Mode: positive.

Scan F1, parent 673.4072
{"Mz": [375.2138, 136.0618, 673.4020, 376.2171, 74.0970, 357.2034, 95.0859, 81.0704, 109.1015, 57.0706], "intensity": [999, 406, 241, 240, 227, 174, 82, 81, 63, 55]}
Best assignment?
Ion formula probably C40H58NaO7+. Another ion of the same compound would help confirm this. Eluted at 10.3 min.
Assigned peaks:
m/z 57.0706 C4H9+
m/z 81.0704 C6H9+
m/z 95.0859 C7H11+
m/z 109.1015 C8H13+
m/z 357.2034 C20H30NaO4+
m/z 375.2138 C20H32NaO5+
m/z 673.4020 C40H58NaO7+ (precursor)

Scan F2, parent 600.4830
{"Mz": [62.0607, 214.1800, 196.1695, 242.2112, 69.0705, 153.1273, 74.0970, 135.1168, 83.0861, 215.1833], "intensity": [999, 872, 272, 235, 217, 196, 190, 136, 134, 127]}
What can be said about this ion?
Low-mass fragments fit 153.1273 C10H17O+, 83.0861 C6H11+. Eluted at 10.3 min.

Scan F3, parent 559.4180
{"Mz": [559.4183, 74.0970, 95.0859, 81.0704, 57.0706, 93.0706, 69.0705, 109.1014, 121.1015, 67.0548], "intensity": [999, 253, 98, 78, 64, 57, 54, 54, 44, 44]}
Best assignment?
Likely formula C29H60O8 ([M+Na]+, ion C29H60NaO8+). Another ion of the same compound would help confirm this. Eluted at 10.4 min.
Assigned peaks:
m/z 57.0706 C4H9+
m/z 67.0548 C5H7+
m/z 69.0705 C5H9+
m/z 81.0704 C6H9+
m/z 93.0706 C7H9+
m/z 95.0859 C7H11+
m/z 109.1014 C8H13+
m/z 559.4183 C29H60NaO8+ (precursor)

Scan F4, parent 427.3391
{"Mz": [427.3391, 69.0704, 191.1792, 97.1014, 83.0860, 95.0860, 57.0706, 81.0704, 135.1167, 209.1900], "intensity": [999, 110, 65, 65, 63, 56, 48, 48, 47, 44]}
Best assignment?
Low-mass fragments fit 97.1014 C7H13+, 95.0860 C7H11+, 83.0860 C6H11+, 81.0704 C6H9+. Eluted at 10.4 min.

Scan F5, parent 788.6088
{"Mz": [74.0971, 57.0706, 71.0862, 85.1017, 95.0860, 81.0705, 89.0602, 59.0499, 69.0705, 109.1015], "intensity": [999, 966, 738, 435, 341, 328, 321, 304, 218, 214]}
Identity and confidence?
The ion is C40H86NO13+. This scan alone may not settle the call. Eluted at 10.5 min.
Assigned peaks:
m/z 57.0706 C4H9+
m/z 59.0499 C3H7O+
m/z 69.0705 C5H9+
m/z 71.0862 C5H11+
m/z 81.0705 C6H9+
m/z 85.1017 C6H13+
m/z 89.0602 C4H9O2+
m/z 95.0860 C7H11+
m/z 109.1015 C8H13+

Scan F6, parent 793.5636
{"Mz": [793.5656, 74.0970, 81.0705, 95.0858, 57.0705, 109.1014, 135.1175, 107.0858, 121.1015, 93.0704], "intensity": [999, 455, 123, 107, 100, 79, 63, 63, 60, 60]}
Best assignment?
Likely formula C40H82O13 ([M+Na]+, ion C40H82NaO13+). Another ion of the same compound would help confirm this. Eluted at 10.5 min.
Assigned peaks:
m/z 57.0705 C4H9+
m/z 81.0705 C6H9+
m/z 93.0704 C7H9+
m/z 95.0858 C7H11+
m/z 107.0858 C8H11+
m/z 109.1014 C8H13+
m/z 793.5656 C40H82NaO13+ (precursor)

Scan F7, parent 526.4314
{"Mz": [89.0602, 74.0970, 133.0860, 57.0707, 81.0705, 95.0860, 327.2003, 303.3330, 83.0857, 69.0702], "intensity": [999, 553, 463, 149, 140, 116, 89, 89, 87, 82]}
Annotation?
Ion formula probably C27H60NO8+. Eluted at 10.8 min.
Assigned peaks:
m/z 57.0707 C4H9+
m/z 69.0702 C5H9+
m/z 81.0705 C6H9+
m/z 83.0857 C6H11+
m/z 95.0860 C7H11+

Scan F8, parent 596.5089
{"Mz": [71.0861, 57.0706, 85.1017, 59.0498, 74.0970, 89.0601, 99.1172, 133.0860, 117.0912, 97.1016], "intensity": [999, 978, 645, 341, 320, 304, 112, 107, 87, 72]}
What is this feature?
Ion formula probably C32H70NO8+. Eluted at 11.0 min.
Assigned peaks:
m/z 57.0706 C4H9+
m/z 59.0498 C3H7O+
m/z 71.0861 C5H11+
m/z 85.1017 C6H13+
m/z 97.1016 C7H13+
m/z 99.1172 C7H15+
m/z 117.0912 C6H13O2+

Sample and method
Source given for the study: environmental samples
MS platform: Q Exactive HF
Preparation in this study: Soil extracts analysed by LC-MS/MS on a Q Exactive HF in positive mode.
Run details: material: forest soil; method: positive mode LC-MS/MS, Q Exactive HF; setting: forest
Data set: Tuebingen Forest Soil Meta-Metabolome
Repository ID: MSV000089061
